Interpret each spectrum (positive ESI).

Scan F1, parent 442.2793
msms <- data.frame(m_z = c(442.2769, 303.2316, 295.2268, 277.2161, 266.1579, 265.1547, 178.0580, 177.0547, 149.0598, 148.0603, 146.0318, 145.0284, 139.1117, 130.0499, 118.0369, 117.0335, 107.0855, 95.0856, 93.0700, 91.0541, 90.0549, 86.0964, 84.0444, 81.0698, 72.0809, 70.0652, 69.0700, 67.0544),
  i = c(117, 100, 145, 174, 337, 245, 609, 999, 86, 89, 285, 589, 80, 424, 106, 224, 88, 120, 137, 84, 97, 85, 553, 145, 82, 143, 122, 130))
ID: Best ion formula, uncertain: C23H40NO7+. tR 161 s.
Peaks: 67.0544: C5H7+ | 69.0700: C5H9+ | 70.0652: C4H8N+ | 72.0809: C4H10N+ | 81.0698: C6H9+ | 84.0444: C4H6NO+ | 86.0964: C5H12N+ | 90.0549: C3H8NO2+ | 91.0541: C7H7+ | 93.0700: C7H9+ | 95.0856: C7H11+ | 107.0855: C8H11+ | 117.0335: C8H5O+ | 130.0499: C5H8NO3+ | 139.1117: C9H15O+ | 145.0284: C9H5O2+ | 148.0603: C5H10NO4+ | 149.0598: C9H9O2+ | 177.0547: C10H9O3+ | 277.2161: C18H29O2+ | 295.2268: C18H31O3+ | 303.2316: C20H31O2+ | 442.2769: C23H40NO7+ (precursor)

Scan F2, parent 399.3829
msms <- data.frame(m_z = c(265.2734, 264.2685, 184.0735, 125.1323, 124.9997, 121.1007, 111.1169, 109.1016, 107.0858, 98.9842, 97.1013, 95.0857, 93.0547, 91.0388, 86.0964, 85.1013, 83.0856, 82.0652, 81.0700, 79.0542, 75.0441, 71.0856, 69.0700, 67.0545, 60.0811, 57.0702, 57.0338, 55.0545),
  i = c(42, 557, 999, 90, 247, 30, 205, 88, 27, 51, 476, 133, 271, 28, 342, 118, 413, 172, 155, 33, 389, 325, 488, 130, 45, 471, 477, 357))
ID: Low-mass fragments fit 125.1323 C9H17+, 111.1169 C8H15+, 109.1016 C8H13+, 97.1013 C7H13+, 95.0857 C7H11+, 93.0547 C3H9O3+, 86.0964 C5H12N+, 85.1013 C6H13+, 83.0856 C6H11+, 82.0652 C5H8N+, 81.0700 C6H9+, 75.0441 C3H7O2+, 71.0856 C5H11+, 69.0700 C5H9+, 67.0545 C5H7+, 57.0702 C4H9+, 57.0338 C3H5O+, 55.0545 C4H7+. No confident formula. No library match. tR 226 s.

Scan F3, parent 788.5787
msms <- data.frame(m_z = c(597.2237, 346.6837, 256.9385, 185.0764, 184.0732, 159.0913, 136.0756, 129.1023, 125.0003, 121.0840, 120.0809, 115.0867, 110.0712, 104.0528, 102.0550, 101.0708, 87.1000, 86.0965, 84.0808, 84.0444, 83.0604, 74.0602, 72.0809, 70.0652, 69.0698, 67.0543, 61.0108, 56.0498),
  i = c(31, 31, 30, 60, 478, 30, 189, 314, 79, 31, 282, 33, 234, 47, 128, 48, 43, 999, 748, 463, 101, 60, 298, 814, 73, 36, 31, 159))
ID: Low-mass fragments fit 136.0756 C8H10NO+, 129.1023 C6H13N2O+, 120.0809 C8H10N+, 110.0712 C5H8N3+, 102.0550 C4H8NO2+, 86.0965 C5H12N+, 84.0808 C5H10N+, 84.0444 C4H6NO+, 83.0604 C4H7N2+, 74.0602 C3H8NO+, 72.0809 C4H10N+, 70.0652 C4H8N+, 69.0698 C5H9+, 56.0498 C3H6N+. Possible markers: 136.0756 (tyrosine immonium), 120.0809 (phenylalanine immonium), 110.0712 (histidine immonium). No confident formula. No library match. tR 355 s.

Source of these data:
Species: Mus musculus
Acquired on: Q Exactive
Sample metadata: time: 12 days post infection; distance from anus: 15 cm; material: small intestine tissue; setting: ileum; treatment: uninfected control; health: healthy; method: C8 reverse phase, positive mode, Q Exactive ddMS2
Title: Mice GIMap Small-Intestine Positive
